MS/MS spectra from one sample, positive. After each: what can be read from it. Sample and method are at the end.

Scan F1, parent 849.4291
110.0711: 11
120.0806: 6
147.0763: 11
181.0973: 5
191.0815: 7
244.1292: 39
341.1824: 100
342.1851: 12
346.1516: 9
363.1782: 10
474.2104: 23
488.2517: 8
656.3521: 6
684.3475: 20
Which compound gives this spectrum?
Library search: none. Formula: undetermined. Small ions: 147.0763 C5H11N2O3+, 120.0806 C8H10N+, 110.0711 C5H8N3+. Elutes at 403 s.

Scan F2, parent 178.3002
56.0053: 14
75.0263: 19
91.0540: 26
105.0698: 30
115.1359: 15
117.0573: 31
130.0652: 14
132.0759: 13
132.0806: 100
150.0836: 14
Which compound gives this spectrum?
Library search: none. Formula: undetermined. Elutes at 406 s.

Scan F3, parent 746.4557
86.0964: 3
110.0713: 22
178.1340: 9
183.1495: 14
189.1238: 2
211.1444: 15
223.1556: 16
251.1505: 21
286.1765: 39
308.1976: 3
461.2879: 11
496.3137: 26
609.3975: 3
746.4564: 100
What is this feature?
Assigned ions: 251.1505 C12H19N4O2+, 223.1556 C11H19N4O+, 211.1444 C11H19N2O2+, 183.1495 C10H19N2O+, 178.1340 C10H16N3+, 110.0713 C5H8N3+. Ion formula probably C36H60N9O8+. Elutes at 416 s.

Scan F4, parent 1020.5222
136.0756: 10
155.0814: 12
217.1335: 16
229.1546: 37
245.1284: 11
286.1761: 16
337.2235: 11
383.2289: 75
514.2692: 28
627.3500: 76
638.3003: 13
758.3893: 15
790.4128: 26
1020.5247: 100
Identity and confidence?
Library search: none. Formula: undetermined. Small ions: 155.0814 C7H11N2O2+, 136.0756 C8H10NO+. Elutes at 437 s.

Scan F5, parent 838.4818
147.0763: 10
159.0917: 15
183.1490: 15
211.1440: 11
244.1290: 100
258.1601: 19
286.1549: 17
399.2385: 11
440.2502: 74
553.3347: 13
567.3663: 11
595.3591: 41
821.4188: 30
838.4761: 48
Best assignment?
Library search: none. Formula: undetermined. Small ions: 159.0917 C10H11N2+, 147.0763 C5H11N2O3+. Elutes at 440 s.

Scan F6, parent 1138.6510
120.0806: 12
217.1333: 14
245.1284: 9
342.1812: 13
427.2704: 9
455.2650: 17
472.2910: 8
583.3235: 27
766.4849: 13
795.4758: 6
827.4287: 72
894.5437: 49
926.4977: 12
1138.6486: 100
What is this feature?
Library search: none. Formula: undetermined. Small ions: 120.0806 C8H10N+. Elutes at 446 s.

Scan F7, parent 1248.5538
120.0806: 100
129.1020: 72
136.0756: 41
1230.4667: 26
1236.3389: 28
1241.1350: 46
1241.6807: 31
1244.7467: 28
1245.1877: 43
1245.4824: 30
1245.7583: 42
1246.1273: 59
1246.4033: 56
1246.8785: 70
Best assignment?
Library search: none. Formula: undetermined. Small ions: 136.0756 C8H10NO+, 129.1020 C6H13N2O+, 120.0806 C8H10N+. Elutes at 465 s.

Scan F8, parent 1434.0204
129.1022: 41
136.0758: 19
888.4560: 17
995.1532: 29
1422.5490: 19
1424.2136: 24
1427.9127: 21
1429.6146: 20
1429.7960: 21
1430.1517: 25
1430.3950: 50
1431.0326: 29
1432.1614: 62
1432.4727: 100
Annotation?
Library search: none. Formula: undetermined. Small ions: 136.0758 C8H10NO+, 129.1022 C6H13N2O+. Elutes at 467 s.

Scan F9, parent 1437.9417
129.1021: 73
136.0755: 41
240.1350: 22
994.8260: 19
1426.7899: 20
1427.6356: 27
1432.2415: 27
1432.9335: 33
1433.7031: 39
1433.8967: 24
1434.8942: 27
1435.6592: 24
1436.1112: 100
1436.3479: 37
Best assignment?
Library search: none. Formula: undetermined. Small ions: 136.0755 C8H10NO+, 129.1021 C6H13N2O+. Elutes at 467 s.

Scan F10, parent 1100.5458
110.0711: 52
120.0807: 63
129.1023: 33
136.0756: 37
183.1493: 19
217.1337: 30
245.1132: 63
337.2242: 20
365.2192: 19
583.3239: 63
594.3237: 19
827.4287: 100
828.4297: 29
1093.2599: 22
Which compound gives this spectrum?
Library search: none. Formula: undetermined. Small ions: 136.0756 C8H10NO+, 129.1023 C6H13N2O+, 120.0807 C8H10N+, 110.0711 C5H8N3+. Elutes at 469 s.

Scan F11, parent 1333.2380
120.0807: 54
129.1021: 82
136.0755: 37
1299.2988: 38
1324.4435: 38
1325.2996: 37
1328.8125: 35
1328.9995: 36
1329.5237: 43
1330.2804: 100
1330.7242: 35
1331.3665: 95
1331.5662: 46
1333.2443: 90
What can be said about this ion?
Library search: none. Formula: undetermined. Small ions: 136.0755 C8H10NO+, 129.1021 C6H13N2O+, 120.0807 C8H10N+. Elutes at 471 s.

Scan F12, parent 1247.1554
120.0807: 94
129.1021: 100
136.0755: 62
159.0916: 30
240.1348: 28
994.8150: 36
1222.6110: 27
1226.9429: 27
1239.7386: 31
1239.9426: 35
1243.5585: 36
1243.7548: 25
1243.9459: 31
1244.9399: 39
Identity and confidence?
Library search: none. Formula: undetermined. Small ions: 159.0916 C10H11N2+, 136.0755 C8H10NO+, 129.1021 C6H13N2O+, 120.0807 C8H10N+. Elutes at 472 s.

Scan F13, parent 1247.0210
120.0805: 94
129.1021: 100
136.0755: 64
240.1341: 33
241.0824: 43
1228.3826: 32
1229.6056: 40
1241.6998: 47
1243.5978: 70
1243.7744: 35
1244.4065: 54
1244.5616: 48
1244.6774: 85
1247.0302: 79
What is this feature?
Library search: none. Formula: undetermined. Small ions: 136.0755 C8H10NO+, 129.1021 C6H13N2O+, 120.0805 C8H10N+. Elutes at 473 s.

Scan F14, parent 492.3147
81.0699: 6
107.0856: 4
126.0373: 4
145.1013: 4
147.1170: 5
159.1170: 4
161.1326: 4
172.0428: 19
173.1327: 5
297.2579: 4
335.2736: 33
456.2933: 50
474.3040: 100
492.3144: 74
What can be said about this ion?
Fragments: 474.3040 C28H44NO3S+, 456.2933 C28H42NO2S+, 335.2736 C25H35+. Ion formula probably C28H46NO4S+. Likely class: Steroids and steroid derivatives. Elutes at 474 s.

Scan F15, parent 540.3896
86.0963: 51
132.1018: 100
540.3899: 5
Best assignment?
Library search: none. Candidate ion formulas, none certain: C30H54NO7+ (78% of fragment height). Top candidate: [M+H]+ of C30H53NO7. If C30H54NO7+: assigned ions: 132.1018 C6H14NO2+, 86.0963 C5H12N+. Elutes at 480 s.

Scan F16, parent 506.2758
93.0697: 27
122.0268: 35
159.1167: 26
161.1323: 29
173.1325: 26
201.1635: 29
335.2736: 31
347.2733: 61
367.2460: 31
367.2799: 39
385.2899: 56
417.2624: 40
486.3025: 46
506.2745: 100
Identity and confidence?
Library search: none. Formula: undetermined. Small ions: 173.1325 C13H17+, 161.1323 C12H17+, 159.1167 C12H15+, 93.0697 C7H9+. Elutes at 488 s.

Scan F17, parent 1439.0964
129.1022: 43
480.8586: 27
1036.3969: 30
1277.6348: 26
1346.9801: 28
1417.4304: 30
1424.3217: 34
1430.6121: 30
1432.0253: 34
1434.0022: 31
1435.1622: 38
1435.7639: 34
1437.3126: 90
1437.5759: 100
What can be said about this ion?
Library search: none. Formula: undetermined. Small ions: 129.1022 C6H13N2O+. Elutes at 492 s.

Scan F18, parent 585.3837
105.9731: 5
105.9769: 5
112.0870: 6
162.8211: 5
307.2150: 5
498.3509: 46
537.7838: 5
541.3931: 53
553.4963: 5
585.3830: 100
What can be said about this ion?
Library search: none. Formula: undetermined. Mass differences fit CO2 to 541.3931. Small ions: 112.0870 C5H10N3+. Elutes at 495 s.

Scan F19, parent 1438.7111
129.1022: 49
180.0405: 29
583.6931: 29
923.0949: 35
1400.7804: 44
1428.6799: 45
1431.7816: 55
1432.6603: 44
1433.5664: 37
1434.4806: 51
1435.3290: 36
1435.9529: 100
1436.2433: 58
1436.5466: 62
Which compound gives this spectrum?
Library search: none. Formula: undetermined. Small ions: 129.1022 C6H13N2O+. Elutes at 524 s.

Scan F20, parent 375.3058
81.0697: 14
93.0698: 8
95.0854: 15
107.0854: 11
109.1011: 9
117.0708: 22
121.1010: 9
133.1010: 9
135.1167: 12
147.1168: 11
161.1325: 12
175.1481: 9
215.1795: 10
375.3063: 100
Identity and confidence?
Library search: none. Formula: undetermined. Small ions: 161.1325 C12H17+, 147.1168 C11H15+, 135.1167 C10H15+, 133.1010 C10H13+, 109.1011 C8H13+, 107.0854 C8H11+, 95.0854 C7H11+, 81.0697 C6H9+. Elutes at 557 s.

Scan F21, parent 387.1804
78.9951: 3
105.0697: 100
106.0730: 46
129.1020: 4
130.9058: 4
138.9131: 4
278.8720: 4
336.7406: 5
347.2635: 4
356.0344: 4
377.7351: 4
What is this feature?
Ion formula probably C22H27O6+. Elutes at 562 s.
Candidates for C22H26O6 [M+H]+, with the chance of each: 0.46 Cc1ccc(C2OC3COC(c4ccc(C)cc4)OC3C(C(O)CO)O2)cc1 | 0.54 other

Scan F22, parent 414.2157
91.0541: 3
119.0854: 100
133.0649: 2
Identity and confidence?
Ion formula probably C21H33KN3O3+. This ion alone may not settle the call. Elutes at 579 s.

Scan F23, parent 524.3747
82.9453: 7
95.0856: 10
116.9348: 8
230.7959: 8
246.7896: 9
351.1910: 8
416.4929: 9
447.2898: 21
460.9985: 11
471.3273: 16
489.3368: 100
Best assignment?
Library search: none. Candidate ion formulas, none certain: C33H50NO4+ (42% of fragment height). Mass differences fit H2O + NH3 to 489.3368. Small ions: 95.0856 C7H11+. Elutes at 583 s.

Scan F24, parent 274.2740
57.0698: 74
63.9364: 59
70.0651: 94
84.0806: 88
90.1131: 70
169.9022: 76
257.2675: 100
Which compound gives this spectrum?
Ion formula C16H36NO2+; adduct and structure open. Some main peaks are unassigned, so the spectrum may be mixed. Elutes at 624 s.

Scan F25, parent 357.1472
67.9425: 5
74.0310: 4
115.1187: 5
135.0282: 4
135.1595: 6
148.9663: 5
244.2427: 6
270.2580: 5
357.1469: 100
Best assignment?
Ion formula probably C24H21O3+. May be an in-source fragment. Elutes at 638 s.

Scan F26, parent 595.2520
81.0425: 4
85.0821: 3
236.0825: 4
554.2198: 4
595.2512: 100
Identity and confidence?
Ion formula probably C31H40NaO10+. This ion alone may not settle the call. Elutes at 653 s.

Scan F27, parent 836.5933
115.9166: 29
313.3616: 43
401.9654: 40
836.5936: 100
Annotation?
Ion formula C40H86NO16+; adduct and structure open. This scan alone may not settle the call. Some main peaks are unassigned, so the spectrum may be mixed. Elutes at 677 s.

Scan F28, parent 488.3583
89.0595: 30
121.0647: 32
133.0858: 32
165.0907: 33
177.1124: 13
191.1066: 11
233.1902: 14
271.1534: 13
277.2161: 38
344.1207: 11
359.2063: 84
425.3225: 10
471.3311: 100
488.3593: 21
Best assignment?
Fragment formulas: 471.3311 C26H47O7+, 359.2063 C18H31O7+, 165.0907 C10H13O2+, 121.0647 C8H9O+. [M+NH4]+ of C26H46O7, probably CC(C)(C)CC(C)(C)c1ccc(OCCOCCOCCOCCOCCOCCO)cc1. Likely class: Benzene and substituted derivatives. Elutes at 689 s.
Candidates for C26H46O7 [M+NH4]+, with the chance of each: 0.75 CC(C)(C)CC(C)(C)c1ccc(OCCOCCOCCOCCOCCOCCO)cc1 | 0.25 other

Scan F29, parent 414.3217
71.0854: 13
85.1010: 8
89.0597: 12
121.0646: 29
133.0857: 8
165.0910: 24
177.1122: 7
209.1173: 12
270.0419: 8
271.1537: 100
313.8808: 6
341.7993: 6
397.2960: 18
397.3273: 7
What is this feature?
Fragments: 271.1537 C14H23O5+, 165.0910 C10H13O2+, 121.0646 C8H9O+. C23H44NO5+; most likely C23H40O5 as [M+NH4]+. No structure assigned. Elutes at 725 s.
Candidates for C23H40O5 [M+NH4]+, with the chance of each: 0.30 CCCCCCC(C)(C)c1ccc(OCCOCCOCCOCCO)cc1 | 0.70 other

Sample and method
Source: Bifidobacterium longum
Acquired on: Orbitrap Fusion Lumos
Study design: Bifidobacterium longum was grown for 8 hours with or without a bile salt hydrolase inhibitor (GR-7) and with cholic acid and deoxycholic acid. The study examines how inhibiting bile salt hydrolase changes the metabolome, with media and blank controls.
Preparation in this study: Culture extracted with methanol-water (4:1); reverse-phase C18 LC-MS, positive electrospray, Orbitrap Fusion Lumos.
Material: culture
Extract: methanol-water (4:1)
Method: C18 reverse phase, positive ESI, Orbitrap Fusion Lumos
Time: 8 hours
Treatment: GR-7 (bile salt hydrolase inhibitor) with cholic acid and deoxycholic acid
Dataset: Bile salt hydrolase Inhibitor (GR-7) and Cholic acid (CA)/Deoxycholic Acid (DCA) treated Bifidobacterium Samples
